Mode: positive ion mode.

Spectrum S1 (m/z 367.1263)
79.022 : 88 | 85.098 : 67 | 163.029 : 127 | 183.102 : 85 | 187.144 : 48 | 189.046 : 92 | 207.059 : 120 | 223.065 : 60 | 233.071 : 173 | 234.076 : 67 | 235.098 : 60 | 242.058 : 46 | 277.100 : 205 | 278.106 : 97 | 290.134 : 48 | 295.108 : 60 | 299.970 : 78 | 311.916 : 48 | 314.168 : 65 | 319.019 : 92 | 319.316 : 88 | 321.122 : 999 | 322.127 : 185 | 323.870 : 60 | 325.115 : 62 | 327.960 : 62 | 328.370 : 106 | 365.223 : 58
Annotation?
Likely formula C18H17F3N2O3 ([M+H]+, ion C18H18F3N2O3+). A better scan would help confirm this. Confidence 0.80. RT 2.1 min.
Chance of each structure for C18H17F3N2O3 [M+H]+: Ridogrel, O=C(O)CCCCON=C(c1cccnc1)c1cccc(C(F)(F)F)c1 0.25; not listed 0.75
Assigned peaks: 183.102: C10H15O3+; 290.134: C17H18F2NO+ loss of CFNO2; 321.122: C17H16F3N2O+ loss of CH2O2; 325.115: C16H16F3N2O2+ loss of C2H2O

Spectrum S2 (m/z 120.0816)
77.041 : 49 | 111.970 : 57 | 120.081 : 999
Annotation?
Ion formula C8H10N+; adduct and structure open. A better scan would help confirm this. RT 0.7 min.

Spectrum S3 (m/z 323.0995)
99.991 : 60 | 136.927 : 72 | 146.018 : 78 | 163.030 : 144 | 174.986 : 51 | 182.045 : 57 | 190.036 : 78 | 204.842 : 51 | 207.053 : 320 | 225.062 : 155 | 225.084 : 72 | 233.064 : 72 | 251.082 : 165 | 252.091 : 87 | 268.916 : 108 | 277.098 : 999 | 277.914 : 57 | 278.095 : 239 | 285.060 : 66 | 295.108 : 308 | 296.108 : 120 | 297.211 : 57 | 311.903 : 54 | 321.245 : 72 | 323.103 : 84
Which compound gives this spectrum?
Best ion formula, uncertain: C11H20N2O7P+. A better scan would help confirm this. RT 1.8 min.

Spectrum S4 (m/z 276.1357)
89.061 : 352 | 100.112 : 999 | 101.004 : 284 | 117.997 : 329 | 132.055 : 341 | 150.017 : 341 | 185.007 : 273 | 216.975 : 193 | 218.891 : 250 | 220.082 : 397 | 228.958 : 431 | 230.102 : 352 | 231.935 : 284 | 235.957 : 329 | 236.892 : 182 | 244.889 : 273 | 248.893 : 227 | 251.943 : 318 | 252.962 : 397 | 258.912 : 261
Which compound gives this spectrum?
By mass alone: 132.055 C7H6N3+, 100.112 C6H14N+. RT 1.7 min.

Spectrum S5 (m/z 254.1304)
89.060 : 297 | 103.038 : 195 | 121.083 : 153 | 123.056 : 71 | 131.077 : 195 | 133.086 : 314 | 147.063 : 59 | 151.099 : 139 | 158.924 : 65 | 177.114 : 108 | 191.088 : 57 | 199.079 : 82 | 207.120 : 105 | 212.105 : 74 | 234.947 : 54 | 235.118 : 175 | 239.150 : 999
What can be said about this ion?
Unassigned. RT 1.8 min.

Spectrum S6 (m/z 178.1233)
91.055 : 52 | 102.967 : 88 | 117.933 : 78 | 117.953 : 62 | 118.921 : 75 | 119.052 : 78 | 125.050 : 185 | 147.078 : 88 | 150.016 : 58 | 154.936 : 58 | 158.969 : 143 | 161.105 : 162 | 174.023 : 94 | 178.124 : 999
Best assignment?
Ion formula C11H16NO+; adduct and structure open. A better scan would help confirm this. RT 1.9 min.

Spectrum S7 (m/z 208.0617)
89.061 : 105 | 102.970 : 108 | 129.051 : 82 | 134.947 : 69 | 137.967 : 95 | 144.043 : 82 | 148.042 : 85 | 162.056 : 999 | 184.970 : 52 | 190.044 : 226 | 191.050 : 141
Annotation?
Ion formula C10H10NO4+; adduct and structure open. A better scan would help confirm this. RT 2.0 min.

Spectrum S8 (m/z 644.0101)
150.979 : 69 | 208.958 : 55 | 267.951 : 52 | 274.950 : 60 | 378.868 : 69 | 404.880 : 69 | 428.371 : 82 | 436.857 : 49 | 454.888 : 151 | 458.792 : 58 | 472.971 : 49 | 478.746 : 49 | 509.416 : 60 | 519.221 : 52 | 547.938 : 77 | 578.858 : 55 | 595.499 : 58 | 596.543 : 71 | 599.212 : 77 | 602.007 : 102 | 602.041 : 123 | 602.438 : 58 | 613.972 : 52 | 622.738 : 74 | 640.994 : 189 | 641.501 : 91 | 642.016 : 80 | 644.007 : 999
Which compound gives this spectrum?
Reads as inorganic or metal-containing ion. Confidence 0.65. RT 1.8 min.

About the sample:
Organism or sample type: Homo sapiens
MS platform: maXis impact HD
Extract: 90% ethanol-water
Material: stool (fecal swab)
Method: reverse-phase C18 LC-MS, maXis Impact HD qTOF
Dataset: American Gut Phase 1 - Metabolomics
